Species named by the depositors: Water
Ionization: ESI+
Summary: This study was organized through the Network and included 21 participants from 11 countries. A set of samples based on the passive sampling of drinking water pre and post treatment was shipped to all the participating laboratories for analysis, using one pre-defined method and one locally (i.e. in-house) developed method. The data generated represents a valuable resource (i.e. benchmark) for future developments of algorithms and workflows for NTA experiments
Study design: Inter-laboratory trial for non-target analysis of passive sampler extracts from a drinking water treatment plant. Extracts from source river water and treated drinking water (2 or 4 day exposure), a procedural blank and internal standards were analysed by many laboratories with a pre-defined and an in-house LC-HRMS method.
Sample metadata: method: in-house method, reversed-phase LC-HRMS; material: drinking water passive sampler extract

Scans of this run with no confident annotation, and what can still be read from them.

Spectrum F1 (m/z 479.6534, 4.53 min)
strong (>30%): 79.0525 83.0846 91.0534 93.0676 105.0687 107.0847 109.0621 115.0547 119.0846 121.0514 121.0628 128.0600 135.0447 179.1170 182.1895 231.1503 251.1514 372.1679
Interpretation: By mass alone: 121.0514 C5H5N4+, 115.0547 C9H7+. Formula: undetermined. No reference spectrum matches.

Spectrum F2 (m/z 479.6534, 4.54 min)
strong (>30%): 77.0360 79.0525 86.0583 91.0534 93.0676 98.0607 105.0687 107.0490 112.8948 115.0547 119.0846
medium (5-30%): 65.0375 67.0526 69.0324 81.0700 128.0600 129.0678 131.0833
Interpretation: By mass alone: 115.0547 C9H7+, 107.0490 C7H7O+, 81.0700 C6H9+. Formula: undetermined. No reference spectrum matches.

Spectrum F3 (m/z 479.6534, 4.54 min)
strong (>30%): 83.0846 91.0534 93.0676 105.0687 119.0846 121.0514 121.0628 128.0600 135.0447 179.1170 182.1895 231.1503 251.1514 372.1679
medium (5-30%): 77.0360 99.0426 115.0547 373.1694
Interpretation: By mass alone: 121.0514 C5H5N4+, 115.0547 C9H7+. Formula: undetermined. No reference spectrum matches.

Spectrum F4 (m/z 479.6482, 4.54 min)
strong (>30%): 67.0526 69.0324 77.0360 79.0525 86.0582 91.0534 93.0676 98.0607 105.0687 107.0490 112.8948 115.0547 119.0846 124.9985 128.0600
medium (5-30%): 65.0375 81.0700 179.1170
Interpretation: By mass alone: 115.0547 C9H7+, 107.0490 C7H7O+, 81.0700 C6H9+. Formula: undetermined. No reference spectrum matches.

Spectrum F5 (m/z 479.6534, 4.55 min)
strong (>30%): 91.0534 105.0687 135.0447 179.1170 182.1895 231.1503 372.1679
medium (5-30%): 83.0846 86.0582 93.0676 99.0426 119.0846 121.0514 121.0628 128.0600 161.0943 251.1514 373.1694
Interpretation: By mass alone: 121.0514 C5H5N4+. Formula: undetermined. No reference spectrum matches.

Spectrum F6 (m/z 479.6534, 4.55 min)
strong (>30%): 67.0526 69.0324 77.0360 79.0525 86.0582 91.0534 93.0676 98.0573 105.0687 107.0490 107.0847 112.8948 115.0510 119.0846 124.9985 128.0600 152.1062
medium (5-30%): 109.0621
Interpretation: By mass alone: 107.0490 C7H7O+. Formula: undetermined. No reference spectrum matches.

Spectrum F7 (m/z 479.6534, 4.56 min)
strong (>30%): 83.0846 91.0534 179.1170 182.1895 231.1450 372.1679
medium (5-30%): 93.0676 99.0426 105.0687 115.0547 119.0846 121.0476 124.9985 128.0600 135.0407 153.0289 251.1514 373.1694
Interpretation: By mass alone: 115.0547 C9H7+. Formula: undetermined. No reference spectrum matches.

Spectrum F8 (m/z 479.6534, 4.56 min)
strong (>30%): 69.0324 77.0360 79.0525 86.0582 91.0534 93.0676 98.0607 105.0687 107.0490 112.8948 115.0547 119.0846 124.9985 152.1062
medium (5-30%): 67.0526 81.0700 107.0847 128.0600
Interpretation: By mass alone: 115.0547 C9H7+, 107.0490 C7H7O+, 81.0700 C6H9+. Formula: undetermined. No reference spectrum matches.

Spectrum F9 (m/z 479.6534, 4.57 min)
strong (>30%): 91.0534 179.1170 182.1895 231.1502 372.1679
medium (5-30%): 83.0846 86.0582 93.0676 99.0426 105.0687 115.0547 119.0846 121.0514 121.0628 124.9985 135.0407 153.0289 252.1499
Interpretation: By mass alone: 121.0514 C5H5N4+, 115.0547 C9H7+. Formula: undetermined. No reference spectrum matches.

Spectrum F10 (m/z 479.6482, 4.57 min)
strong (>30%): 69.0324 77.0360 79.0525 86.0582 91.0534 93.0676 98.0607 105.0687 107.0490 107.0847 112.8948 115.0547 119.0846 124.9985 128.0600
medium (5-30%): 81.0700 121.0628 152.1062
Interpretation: By mass alone: 115.0547 C9H7+, 107.0490 C7H7O+, 81.0700 C6H9+. Formula: undetermined. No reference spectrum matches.

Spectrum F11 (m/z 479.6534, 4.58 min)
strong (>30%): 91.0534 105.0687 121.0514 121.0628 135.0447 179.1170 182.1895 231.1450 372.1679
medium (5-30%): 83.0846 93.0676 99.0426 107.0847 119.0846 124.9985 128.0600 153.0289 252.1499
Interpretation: By mass alone: 121.0514 C5H5N4+. Formula: undetermined. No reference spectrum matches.

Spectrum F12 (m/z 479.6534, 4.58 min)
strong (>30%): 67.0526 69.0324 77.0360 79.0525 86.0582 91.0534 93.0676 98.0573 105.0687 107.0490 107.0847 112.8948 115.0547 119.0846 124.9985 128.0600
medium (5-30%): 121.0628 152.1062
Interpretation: By mass alone: 115.0547 C9H7+, 107.0490 C7H7O+. Formula: undetermined. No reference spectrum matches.

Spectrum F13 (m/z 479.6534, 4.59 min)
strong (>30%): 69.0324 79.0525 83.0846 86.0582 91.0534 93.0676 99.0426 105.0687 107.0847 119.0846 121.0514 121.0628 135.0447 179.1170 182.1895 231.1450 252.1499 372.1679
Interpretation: By mass alone: 121.0514 C5H5N4+. Formula: undetermined. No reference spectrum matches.

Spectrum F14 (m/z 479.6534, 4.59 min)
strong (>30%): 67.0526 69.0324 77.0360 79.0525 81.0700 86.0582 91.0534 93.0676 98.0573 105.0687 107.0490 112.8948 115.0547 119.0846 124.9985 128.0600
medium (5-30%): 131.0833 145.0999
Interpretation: By mass alone: 115.0547 C9H7+, 107.0490 C7H7O+, 81.0700 C6H9+. Formula: undetermined. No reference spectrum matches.

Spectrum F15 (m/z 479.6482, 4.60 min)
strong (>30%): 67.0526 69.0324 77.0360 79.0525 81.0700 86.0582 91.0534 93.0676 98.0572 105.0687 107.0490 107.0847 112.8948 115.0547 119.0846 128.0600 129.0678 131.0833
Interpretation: By mass alone: 115.0547 C9H7+, 107.0490 C7H7O+, 81.0700 C6H9+. Formula: undetermined. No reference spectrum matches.

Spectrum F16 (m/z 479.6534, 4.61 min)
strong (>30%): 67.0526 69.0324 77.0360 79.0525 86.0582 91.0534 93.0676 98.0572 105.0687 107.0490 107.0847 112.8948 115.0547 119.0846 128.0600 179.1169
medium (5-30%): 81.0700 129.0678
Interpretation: By mass alone: 115.0547 C9H7+, 107.0490 C7H7O+, 81.0700 C6H9+. Formula: undetermined. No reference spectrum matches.

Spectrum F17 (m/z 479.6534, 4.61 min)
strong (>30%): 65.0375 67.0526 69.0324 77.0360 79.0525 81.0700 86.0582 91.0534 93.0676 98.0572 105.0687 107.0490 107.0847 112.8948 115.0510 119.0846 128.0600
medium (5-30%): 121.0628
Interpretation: By mass alone: 107.0490 C7H7O+, 81.0700 C6H9+. Formula: undetermined. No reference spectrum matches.

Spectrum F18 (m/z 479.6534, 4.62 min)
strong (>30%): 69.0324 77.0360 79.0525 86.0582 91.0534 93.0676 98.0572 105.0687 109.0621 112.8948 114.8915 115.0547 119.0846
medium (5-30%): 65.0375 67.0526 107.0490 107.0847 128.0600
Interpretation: By mass alone: 115.0547 C9H7+, 107.0490 C7H7O+. Formula: undetermined. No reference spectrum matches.

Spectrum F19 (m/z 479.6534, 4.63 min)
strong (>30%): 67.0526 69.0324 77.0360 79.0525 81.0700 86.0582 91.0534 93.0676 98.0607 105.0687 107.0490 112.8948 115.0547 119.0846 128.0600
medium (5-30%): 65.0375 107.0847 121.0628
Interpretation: By mass alone: 115.0547 C9H7+, 107.0490 C7H7O+, 81.0700 C6H9+. Formula: undetermined. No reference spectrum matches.

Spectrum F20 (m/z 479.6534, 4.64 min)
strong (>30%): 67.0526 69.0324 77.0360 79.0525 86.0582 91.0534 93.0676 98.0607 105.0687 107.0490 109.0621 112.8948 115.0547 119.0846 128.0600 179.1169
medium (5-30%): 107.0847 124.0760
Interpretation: By mass alone: 124.0760 C7H10NO+, 115.0547 C9H7+, 107.0490 C7H7O+. Formula: undetermined. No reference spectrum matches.

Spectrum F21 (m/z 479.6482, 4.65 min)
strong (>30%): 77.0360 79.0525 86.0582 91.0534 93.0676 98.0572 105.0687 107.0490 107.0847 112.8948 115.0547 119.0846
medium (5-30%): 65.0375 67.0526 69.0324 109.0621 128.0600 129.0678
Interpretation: By mass alone: 115.0547 C9H7+, 107.0490 C7H7O+. Formula: undetermined. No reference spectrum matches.

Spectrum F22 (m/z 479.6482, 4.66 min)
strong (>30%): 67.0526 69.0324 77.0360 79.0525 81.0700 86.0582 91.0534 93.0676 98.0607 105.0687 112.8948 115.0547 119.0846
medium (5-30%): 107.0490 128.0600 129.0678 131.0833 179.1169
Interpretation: By mass alone: 115.0547 C9H7+, 107.0490 C7H7O+, 81.0700 C6H9+. Formula: undetermined. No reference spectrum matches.

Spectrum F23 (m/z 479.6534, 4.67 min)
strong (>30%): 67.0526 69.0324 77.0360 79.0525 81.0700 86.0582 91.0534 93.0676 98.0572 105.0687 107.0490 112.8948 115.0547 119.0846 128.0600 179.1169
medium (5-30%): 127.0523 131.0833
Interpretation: By mass alone: 115.0547 C9H7+, 107.0490 C7H7O+, 81.0700 C6H9+. Formula: undetermined. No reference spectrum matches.

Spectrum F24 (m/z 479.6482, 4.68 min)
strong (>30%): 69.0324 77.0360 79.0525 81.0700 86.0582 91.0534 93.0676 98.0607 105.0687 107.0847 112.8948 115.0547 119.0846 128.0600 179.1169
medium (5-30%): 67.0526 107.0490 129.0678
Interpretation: By mass alone: 115.0547 C9H7+, 107.0490 C7H7O+, 81.0700 C6H9+. Formula: undetermined. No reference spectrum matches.

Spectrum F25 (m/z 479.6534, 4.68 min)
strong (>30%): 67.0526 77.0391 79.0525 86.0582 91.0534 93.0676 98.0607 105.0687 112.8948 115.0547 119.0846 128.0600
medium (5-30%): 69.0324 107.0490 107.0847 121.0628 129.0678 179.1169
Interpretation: By mass alone: 115.0547 C9H7+, 107.0490 C7H7O+, 77.0391 C6H5+. Formula: undetermined. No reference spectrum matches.
